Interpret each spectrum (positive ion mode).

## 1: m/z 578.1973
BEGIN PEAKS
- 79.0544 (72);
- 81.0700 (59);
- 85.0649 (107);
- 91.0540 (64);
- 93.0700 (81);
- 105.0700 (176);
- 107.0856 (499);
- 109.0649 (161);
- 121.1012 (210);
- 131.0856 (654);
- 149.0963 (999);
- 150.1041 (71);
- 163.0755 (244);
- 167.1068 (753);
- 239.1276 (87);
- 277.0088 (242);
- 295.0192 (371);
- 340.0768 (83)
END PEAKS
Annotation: Fragments with one fitting formula: 167.1068 C10H15O2+, 149.0963 C10H13O+, 131.0856 C10H11+, 121.1012 C9H13+, 109.0649 C7H9O+, 107.0856 C8H11+, 105.0700 C8H9+, 93.0700 C7H9+, 91.0540 C7H7+, 85.0649 C5H9O+, 81.0700 C6H9+, 79.0544 C6H7+. Ranked ion formulas (unconfirmed): C22H38NNaO13P+, score 0.25. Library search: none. Eluted at 10.9 min.

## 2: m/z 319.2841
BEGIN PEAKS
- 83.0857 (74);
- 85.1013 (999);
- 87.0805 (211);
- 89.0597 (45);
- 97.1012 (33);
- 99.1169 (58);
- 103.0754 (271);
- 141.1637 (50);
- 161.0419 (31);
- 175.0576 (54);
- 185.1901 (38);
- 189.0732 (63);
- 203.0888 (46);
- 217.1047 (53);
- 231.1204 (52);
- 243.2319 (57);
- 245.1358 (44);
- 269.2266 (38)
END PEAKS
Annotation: Tentatively Triethylene Glycol Monododecyl Ether, CCCCCCCCCCCCOCCOCCOCCO or a related isomer (C18H38O4, [M+H]+). Likely class: Organooxygen compounds. Eluted at 10.9 min.
Assigned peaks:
- 83.0857: C6H11+
- 85.1013: C6H13+
- 87.0805: C5H11O+
- 99.1169: C7H15+
- 103.0754: C5H11O2+
- 141.1637: C10H21+
- 243.2319: C15H31O2+

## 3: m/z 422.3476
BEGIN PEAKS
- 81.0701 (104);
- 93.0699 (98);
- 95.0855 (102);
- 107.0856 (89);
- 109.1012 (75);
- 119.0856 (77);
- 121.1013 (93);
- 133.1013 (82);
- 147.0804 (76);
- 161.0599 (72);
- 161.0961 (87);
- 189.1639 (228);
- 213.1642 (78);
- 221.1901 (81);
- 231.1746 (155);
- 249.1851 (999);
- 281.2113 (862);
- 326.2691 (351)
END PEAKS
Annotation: Ion formula probably C22H48NO6+. A better scan would help confirm this. Some main peaks are unassigned, so the spectrum may be mixed. Eluted at 10.8 min.

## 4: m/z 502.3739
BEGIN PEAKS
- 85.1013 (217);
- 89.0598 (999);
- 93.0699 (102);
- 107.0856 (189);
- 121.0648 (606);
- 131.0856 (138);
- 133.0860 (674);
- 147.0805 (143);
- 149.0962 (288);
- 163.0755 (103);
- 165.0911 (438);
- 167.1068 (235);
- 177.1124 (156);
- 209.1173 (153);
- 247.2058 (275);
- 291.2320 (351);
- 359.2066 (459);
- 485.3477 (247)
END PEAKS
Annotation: Tentatively CCCCCCCCCc1ccc(OCCOCCOCCOCCOCCOCCO)cc1 or a related isomer (C27H48O7, [M+NH4]+). Likely class: Benzene and substituted derivatives. Eluted at 10.8 min.
Structure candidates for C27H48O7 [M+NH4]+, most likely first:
- CCCCCCC(C)(C)c1ccc(OCCOCCOCCOCCOCCOCCO)cc1 0.21
- CCCCCCCCCc1ccc(OCCOCCOCCOCCOCCOCCO)cc1 0.14
- not listed 0.65
Assigned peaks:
- 85.1013: C6H13+
- 93.0699: C7H9+
- 107.0856: C8H11+
- 121.0648: C8H9O+
- 131.0856: C10H11+
- 147.0805: C10H11O+
- 149.0962: C10H13O+
- 163.0755: C10H11O2+
- 165.0911: C10H13O2+
- 167.1068: C10H15O2+
- 209.1173: C12H17O3+
- 247.2058: C17H27O+
- 359.2066: C18H31O7+
- 485.3477: C27H49O7+

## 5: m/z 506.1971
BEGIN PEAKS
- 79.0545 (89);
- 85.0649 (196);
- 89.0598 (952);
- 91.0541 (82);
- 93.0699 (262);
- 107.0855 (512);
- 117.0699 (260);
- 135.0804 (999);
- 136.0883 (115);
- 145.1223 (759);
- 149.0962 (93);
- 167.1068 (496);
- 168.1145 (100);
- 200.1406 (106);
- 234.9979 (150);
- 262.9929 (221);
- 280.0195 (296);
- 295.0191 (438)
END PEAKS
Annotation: Fragments with one fitting formula: 167.1068 C10H15O2+, 149.0962 C10H13O+, 145.1223 C8H17O2+, 135.0804 C9H11O+, 117.0699 C9H9+, 107.0855 C8H11+, 93.0699 C7H9+, 91.0541 C7H7+, 89.0598 C4H9O2+, 85.0649 C5H9O+, 79.0545 C6H7+. Commonly read as 89.0598 (polyethylene glycol unit), though other structures fit. No confident formula. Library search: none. Eluted at 10.8 min.

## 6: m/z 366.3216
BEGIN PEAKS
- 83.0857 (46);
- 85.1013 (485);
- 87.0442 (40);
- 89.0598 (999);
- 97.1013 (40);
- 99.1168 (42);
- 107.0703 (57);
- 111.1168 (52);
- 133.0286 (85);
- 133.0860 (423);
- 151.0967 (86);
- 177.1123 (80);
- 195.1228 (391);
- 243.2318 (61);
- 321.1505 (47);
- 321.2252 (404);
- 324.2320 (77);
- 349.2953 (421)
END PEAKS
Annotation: Losses from the precursor: NH3 to 349.2953. Fragments with one fitting formula: 151.0967 C6H15O4+, 133.0860 C6H13O3+, 111.1168 C8H15+, 107.0703 C4H11O3+, 89.0598 C4H9O2+, 85.1013 C6H13+. Commonly read as 133.0860 (polyethylene glycol unit), 89.0598 (polyethylene glycol unit), though other structures fit. No confident formula. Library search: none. Eluted at 10.8 min.

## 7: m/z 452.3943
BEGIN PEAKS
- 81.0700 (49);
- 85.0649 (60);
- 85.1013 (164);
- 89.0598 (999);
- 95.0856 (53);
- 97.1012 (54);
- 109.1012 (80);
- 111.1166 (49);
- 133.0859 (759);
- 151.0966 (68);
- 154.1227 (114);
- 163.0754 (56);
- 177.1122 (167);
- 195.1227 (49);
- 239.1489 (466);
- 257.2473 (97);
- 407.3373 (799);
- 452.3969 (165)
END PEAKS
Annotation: Tentatively CCCCCCCCCCCCCCOCCOCCOCCOCCOCCO or a related isomer (C24H50O6, [M+NH4]+). Eluted at 11.0 min.
Structure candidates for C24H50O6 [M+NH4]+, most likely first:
- CCCCCCCCCCCCCCOCCOCCOCCOCCOCCO 0.27
- not listed 0.73
Assigned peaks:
- 81.0700: C6H9+
- 85.0649: C5H9O+
- 85.1013: C6H13+
- 95.0856: C7H11+
- 97.1012: C7H13+
- 109.1012: C8H13+
- 111.1166: C8H15+
- 151.0966: C6H15O4+
- 154.1227: C9H16NO+
- 195.1227: C8H19O5+
- 239.1489: C10H23O6+
- 407.3373: C22H47O6+
- 452.3969: C24H54NO6+ precursor

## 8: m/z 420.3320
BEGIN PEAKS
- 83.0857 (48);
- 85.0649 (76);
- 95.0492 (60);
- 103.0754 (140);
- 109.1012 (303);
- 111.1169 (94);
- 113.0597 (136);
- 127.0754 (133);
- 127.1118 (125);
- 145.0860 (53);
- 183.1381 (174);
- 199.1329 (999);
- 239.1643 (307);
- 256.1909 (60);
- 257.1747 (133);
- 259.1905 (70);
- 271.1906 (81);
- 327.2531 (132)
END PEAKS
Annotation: C22H46NO6+; most likely C22H42O6 as [M+NH4]+. No structure assigned. Eluted at 10.9 min.
Assigned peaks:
- 83.0857: C6H11+
- 85.0649: C5H9O+
- 95.0492: C6H7O+
- 103.0754: C5H11O2+
- 109.1012: C8H13+
- 111.1169: C8H15+
- 113.0597: C6H9O2+
- 127.0754: C7H11O2+
- 127.1118: C8H15O+
- 145.0860: C7H13O3+
- 183.1381: C11H19O2+
- 199.1329: C11H19O3+
- 259.1905: C14H27O4+
- 327.2531: C19H35O4+

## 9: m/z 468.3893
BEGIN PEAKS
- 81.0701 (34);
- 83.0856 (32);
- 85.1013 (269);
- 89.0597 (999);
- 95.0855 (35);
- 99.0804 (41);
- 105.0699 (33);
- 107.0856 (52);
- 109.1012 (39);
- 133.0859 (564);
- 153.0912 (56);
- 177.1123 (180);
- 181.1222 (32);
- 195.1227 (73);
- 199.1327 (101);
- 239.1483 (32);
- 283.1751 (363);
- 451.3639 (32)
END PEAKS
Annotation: C24H54NO7+; most likely C24H50O7 as [M+NH4]+. No structure assigned. Eluted at 10.9 min.
Structure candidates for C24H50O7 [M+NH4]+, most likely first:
- Hexaethylene glycol monododecyl ether, CCCCCCCCCCCCOCCOCCOCCOCCOCCOCCO 0.38
- CCCCCCCCCCC(C)OCCOCCOCCOCCOCCOCCO (in silico) 0.05
- not listed 0.57
Assigned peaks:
- 85.1013: C6H13+
- 99.0804: C6H11O+
- 107.0856: C8H11+
- 153.0912: C9H13O2+
- 195.1227: C8H19O5+
- 199.1327: C11H19O3+
- 283.1751: C12H27O7+

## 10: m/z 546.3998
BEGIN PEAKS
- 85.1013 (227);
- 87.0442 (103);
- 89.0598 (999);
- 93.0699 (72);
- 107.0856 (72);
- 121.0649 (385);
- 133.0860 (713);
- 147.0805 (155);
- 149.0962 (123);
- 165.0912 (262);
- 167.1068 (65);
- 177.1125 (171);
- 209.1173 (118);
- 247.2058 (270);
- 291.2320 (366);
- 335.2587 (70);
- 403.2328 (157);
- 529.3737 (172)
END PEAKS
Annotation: Tentatively CCCCCCCCCc1ccc(OCCOCCOCCOCCOCCOCCOCCO)cc1 or a related isomer (C29H52O8, [M+NH4]+). Eluted at 10.8 min.
Structure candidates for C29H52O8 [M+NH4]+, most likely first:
- CCCCCCCCCc1ccc(OCCOCCOCCOCCOCCOCCOCCO)cc1 0.22
- CCCCCCC(C)(C)c1ccc(OCCOCCOCCOCCOCCOCCOCCO)cc1 0.18
- not listed 0.60
Assigned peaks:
- 85.1013: C6H13+
- 87.0442: C4H7O2+
- 93.0699: C7H9+
- 107.0856: C8H11+
- 121.0649: C8H9O+
- 147.0805: C10H11O+
- 149.0962: C10H13O+
- 165.0912: C10H13O2+
- 167.1068: C10H15O2+
- 209.1173: C12H17O3+
- 247.2058: C17H27O+
- 291.2320: C19H31O2+
- 403.2328: C20H35O8+
- 529.3737: C29H53O8+

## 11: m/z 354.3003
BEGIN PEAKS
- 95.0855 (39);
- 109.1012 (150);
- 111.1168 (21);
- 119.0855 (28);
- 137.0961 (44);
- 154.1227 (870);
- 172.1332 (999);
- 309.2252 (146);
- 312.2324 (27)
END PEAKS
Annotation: Tentatively 2-[1-[(dodecanoylamino)methyl]cyclohexyl]acetic acid, CCCCCCCCCCCC(=O)NCC1(CC(=O)O)CCCCC1 or a related isomer (C21H39NO3, [M+H]+). Eluted at 10.7 min.
Structure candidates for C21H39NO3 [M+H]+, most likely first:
- 2-[1-[(dodecanoylamino)methyl]cyclohexyl]acetic acid, CCCCCCCCCCCC(=O)NCC1(CC(=O)O)CCCCC1 0.50
- not listed 0.50
Assigned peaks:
- 109.1012: C8H13+
- 137.0961: C9H13O+
- 154.1227: C9H16NO+
- 172.1332: C9H18NO2+

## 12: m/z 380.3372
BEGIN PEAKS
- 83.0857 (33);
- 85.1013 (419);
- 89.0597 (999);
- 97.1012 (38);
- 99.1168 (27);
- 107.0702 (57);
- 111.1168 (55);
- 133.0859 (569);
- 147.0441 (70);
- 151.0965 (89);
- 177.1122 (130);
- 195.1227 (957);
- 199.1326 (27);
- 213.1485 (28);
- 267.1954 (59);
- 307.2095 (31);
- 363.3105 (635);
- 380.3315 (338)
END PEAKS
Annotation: [M+NH4]+ of C20H42O5; probably 3,6,9,12-Tetraoxatetracosan-1-ol, CCCCCCCCCCCCOCCOCCOCCOCCO or a near isomer. Likely class: Organooxygen compounds. Eluted at 10.7 min.
Structure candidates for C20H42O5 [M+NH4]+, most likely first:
- 3,6,9,12-Tetraoxatetracosan-1-ol, CCCCCCCCCCCCOCCOCCOCCOCCO 0.83
- 2-[2-[2-[2-(3-methylundecoxy)ethoxy]ethoxy]ethoxy]ethanol, CCCCCCCCC(C)CCOCCOCCOCCOCCO 0.06
- not listed 0.11
Assigned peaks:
- 85.1013: C6H13+
- 107.0702: C4H11O3+
- 111.1168: C8H15+
- 151.0965: C6H15O4+
- 195.1227: C8H19O5+
- 363.3105: C20H43O5+

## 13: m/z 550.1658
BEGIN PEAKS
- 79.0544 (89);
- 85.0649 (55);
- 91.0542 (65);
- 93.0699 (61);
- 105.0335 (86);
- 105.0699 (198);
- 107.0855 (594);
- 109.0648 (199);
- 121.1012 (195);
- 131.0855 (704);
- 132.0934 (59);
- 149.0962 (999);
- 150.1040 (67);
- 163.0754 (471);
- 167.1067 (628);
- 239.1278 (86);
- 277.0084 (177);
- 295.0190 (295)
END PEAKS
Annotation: Fragments with one fitting formula: 167.1067 C10H15O2+, 149.0962 C10H13O+, 131.0855 C10H11+, 121.1012 C9H13+, 109.0648 C7H9O+, 107.0855 C8H11+, 105.0699 C8H9+, 93.0699 C7H9+, 91.0542 C7H7+, 85.0649 C5H9O+, 79.0544 C6H7+. Ranked ion formulas (unconfirmed): C20H34NNaO13P+, score 0.20. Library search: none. Eluted at 10.8 min.

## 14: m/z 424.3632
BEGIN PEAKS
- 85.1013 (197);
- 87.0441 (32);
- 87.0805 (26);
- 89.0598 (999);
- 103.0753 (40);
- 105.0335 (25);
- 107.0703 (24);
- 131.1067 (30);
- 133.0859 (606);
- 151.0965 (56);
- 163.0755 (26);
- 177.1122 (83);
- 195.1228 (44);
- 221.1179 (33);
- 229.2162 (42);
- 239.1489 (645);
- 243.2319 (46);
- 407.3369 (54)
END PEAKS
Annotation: [M+NH4]+ of C22H46O6; probably Laureth-5, CCCCCCCCCCCCOCCOCCOCCOCCOCCO or a near isomer. Likely class: Organooxygen compounds. Eluted at 10.9 min.
Structure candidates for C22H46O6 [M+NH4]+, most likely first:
- Laureth-5, CCCCCCCCCCCCOCCOCCOCCOCCOCCO 0.80
- not listed 0.20
Assigned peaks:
- 85.1013: C6H13+
- 103.0753: C5H11O2+
- 151.0965: C6H15O4+
- 195.1228: C8H19O5+
- 229.2162: C14H29O2+
- 239.1489: C10H23O6+
- 407.3369: C22H47O6+

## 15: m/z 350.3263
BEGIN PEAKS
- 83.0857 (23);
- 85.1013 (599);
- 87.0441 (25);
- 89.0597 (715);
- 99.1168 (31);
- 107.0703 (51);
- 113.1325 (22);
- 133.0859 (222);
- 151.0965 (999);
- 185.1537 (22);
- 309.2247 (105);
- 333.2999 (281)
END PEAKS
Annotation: Tentatively 2-[2-(2-tridecoxyethoxy)ethoxy]ethanol, CCCCCCCCCCCCCOCCOCCOCCO or a related isomer (C19H40O4, [M+NH4]+). Likely class: Organooxygen compounds. Eluted at 10.9 min.
Structure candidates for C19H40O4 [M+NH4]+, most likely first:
- 2-[2-(2-tridecoxyethoxy)ethoxy]ethanol, CCCCCCCCCCCCCOCCOCCOCCO 0.57
- not listed 0.43
Assigned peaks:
- 85.1013: C6H13+
- 107.0703: C4H11O3+
- 151.0965: C6H15O4+
- 333.2999: C19H41O4+

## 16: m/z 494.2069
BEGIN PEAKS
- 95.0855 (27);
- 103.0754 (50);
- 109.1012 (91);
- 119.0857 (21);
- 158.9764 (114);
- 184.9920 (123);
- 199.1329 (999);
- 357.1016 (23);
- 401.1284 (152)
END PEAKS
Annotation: C23H38Cl2NO6+; most likely C23H34Cl2O6 as [M+NH4]+. No structure assigned. Eluted at 11.0 min.
Assigned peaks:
- 103.0754: C5H11O2+
- 109.1012: C8H13+
- 158.9764: C7H5Cl2+
- 184.9920: C9H7Cl2+
- 199.1329: C11H19O3+
- 401.1284: C20H27Cl2O4+

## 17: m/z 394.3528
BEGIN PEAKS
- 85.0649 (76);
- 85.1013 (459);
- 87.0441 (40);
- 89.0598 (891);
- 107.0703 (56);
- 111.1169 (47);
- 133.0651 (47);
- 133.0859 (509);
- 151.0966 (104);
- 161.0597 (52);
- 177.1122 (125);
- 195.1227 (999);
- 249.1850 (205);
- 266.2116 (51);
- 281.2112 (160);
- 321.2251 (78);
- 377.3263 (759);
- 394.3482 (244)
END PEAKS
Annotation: C21H48NO5+; most likely C21H44O5 as [M+NH4]+. No structure assigned. Likely class: Organooxygen compounds. A better scan would help confirm this. Eluted at 10.9 min.
Assigned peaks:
- 85.0649: C5H9O+
- 85.1013: C6H13+
- 87.0441: C4H7O2+
- 107.0703: C4H11O3+
- 111.1169: C8H15+
- 151.0966: C6H15O4+
- 195.1227: C8H19O5+
- 377.3263: C21H45O5+
- 394.3482: C21H48NO5+ precursor

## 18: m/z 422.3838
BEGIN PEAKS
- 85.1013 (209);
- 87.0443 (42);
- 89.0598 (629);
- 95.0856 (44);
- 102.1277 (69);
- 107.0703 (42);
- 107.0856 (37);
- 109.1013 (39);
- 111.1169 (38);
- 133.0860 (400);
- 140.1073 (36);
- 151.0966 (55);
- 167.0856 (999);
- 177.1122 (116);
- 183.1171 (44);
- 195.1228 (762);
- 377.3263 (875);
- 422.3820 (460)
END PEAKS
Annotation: C23H52NO5+; most likely C23H48O5 as [M+NH4]+. No structure assigned. Eluted at 11.0 min.
Structure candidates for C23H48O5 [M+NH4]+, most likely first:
- 2-[2-[2-(2-pentadecoxyethoxy)ethoxy]ethoxy]ethanol, CCCCCCCCCCCCCCCOCCOCCOCCOCCO 0.45
- CCCCCCCCCCCC(C)CCOCCOCCOCCOCCO (in silico) 0.03
- not listed 0.52
Assigned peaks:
- 85.1013: C6H13+
- 87.0443: C4H7O2+
- 95.0856: C7H11+
- 107.0703: C4H11O3+
- 151.0966: C6H15O4+
- 195.1228: C8H19O5+
- 377.3263: C21H45O5+
- 422.3820: C23H52NO5+ precursor

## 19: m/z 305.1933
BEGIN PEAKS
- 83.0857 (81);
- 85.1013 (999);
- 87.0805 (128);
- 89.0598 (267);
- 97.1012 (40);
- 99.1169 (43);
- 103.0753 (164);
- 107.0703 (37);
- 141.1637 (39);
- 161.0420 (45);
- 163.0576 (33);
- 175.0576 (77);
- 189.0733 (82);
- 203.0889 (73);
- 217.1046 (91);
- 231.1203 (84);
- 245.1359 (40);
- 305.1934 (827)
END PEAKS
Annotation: Ion formula probably C19H29OS+. A better scan would help confirm this. Eluted at 10.7 min.
Assigned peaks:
- 83.0857: C6H11+
- 85.1013: C6H13+
- 87.0805: C5H11O+
- 97.1012: C7H13+
- 99.1169: C7H15+
- 161.0420: C10H9S+
- 175.0576: C11H11S+
- 189.0733: C12H13S+
- 203.0889: C13H15S+
- 217.1046: C14H17S+
- 231.1203: C15H19S+
- 245.1359: C16H21S+
- 305.1934: C19H29OS+ precursor

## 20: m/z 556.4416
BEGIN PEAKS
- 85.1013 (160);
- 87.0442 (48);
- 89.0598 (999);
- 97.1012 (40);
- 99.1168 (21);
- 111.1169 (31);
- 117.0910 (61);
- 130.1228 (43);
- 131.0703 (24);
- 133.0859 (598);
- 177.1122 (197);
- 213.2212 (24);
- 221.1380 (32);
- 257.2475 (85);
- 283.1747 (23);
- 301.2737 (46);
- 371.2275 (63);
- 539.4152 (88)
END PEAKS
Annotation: Tentatively Octaethylene glycol monododecyl ether, CCCCCCCCCCCCOCCOCCOCCOCCOCCOCCOCCOCCO or a related isomer (C28H58O9, [M+NH4]+). Likely class: Organooxygen compounds. Eluted at 11.0 min.
Structure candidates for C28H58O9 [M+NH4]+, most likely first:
- Octaethylene glycol monododecyl ether, CCCCCCCCCCCCOCCOCCOCCOCCOCCOCCOCCOCCO 0.58
- not listed 0.42
Assigned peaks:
- 85.1013: C6H13+
- 87.0442: C4H7O2+
- 89.0598: C4H9O2+
- 97.1012: C7H13+
- 117.0910: C6H13O2+
- 133.0859: C6H13O3+
- 177.1122: C8H17O4+
- 257.2475: C16H33O2+
- 301.2737: C18H37O3+
- 371.2275: C16H35O9+
- 539.4152: C28H59O9+

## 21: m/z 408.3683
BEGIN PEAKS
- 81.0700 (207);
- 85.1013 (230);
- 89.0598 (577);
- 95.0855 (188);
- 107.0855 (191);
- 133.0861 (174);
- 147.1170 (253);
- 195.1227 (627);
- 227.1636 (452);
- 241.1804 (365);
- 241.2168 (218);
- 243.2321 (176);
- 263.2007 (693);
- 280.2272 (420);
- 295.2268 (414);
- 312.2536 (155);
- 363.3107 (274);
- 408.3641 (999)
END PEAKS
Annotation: Losses from the precursor: C2H7N to 363.3107. Fragments with one fitting formula: 147.1170 C11H15+, 133.0861 C6H13O3+, 107.0855 C8H11+, 95.0855 C7H11+, 89.0598 C4H9O2+, 85.1013 C6H13+, 81.0700 C6H9+. Commonly read as 133.0861 (polyethylene glycol unit), 89.0598 (polyethylene glycol unit), though other structures fit. No confident formula. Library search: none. Eluted at 10.9 min.

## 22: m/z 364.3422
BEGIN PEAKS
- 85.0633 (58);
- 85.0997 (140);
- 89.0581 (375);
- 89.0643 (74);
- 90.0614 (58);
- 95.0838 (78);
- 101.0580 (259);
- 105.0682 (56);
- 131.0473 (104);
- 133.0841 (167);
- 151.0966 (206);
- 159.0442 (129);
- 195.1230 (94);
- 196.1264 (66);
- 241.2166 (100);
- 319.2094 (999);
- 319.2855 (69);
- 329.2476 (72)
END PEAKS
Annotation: Ion formula probably C20H46NO4+. A better scan would help confirm this. Some main peaks are unassigned, so the spectrum may be mixed. Eluted at 10.8 min.

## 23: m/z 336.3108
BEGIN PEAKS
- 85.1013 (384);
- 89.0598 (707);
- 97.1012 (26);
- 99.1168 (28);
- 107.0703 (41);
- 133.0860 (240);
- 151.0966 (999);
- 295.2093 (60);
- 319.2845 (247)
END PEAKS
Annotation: [M+NH4]+ of C18H38O4; probably Triethylene Glycol Monododecyl Ether, CCCCCCCCCCCCOCCOCCOCCO or a near isomer. Likely class: Organooxygen compounds. Eluted at 10.7 min.
Structure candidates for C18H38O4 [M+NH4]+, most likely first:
- Triethylene Glycol Monododecyl Ether, CCCCCCCCCCCCOCCOCCOCCO 0.72
- 2-[2-[2-(10-methylundecoxy)ethoxy]ethoxy]ethanol, CC(C)CCCCCCCCCOCCOCCOCCO 0.06
- 2-[2-[2-(3-methylundecoxy)ethoxy]ethoxy]ethanol, CCCCCCCCC(C)CCOCCOCCOCCO 0.05
- 2-[2-[2-(9-methylundecoxy)ethoxy]ethoxy]ethanol, CCC(C)CCCCCCCCOCCOCCOCCO 0.04
- 2-[2-[2-(5-methylundecoxy)ethoxy]ethoxy]ethanol, CCCCCCC(C)CCCCOCCOCCOCCO 0.03
- not listed 0.10
Assigned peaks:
- 85.1013: C6H13+
- 107.0703: C4H11O3+
- 151.0966: C6H15O4+
- 319.2845: C18H39O4+

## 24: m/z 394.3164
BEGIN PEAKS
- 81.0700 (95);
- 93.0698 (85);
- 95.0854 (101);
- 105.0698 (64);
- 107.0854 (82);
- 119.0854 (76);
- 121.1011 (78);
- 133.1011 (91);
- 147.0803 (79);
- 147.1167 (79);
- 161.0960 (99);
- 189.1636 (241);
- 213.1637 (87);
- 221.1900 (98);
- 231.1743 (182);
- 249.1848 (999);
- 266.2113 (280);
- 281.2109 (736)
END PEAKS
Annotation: Ion formula C20H44NO6+; adduct and structure open. A better scan would help confirm this. Eluted at 10.8 min.

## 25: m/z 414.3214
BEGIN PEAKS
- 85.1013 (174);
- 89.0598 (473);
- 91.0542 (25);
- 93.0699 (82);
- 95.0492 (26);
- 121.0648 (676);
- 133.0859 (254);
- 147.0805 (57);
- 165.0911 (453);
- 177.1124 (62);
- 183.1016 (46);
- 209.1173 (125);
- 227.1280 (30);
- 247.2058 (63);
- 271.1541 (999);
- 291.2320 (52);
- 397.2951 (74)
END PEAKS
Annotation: C23H44NO5+; most likely C23H40O5 as [M+NH4]+. No structure assigned. Eluted at 10.8 min.
Structure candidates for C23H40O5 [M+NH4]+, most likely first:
- CCCCCCC(C)(C)c1ccc(OCCOCCOCCOCCO)cc1 0.30
- not listed 0.70
Assigned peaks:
- 85.1013: C6H13+
- 93.0699: C7H9+
- 121.0648: C8H9O+
- 147.0805: C10H11O+
- 165.0911: C10H13O2+
- 183.1016: C10H15O3+
- 209.1173: C12H17O3+
- 271.1541: C14H23O5+
- 397.2951: C23H41O5+

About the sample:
Source given for the study: environmental samples
Instrument: Q Exactive
Study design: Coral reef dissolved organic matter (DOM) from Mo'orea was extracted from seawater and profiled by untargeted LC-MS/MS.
Material: seawater DOM (PPL extract)
Method: Q Exactive LC-MS/MS, PPL extract
Setting: coral reef, Mo'orea
Title: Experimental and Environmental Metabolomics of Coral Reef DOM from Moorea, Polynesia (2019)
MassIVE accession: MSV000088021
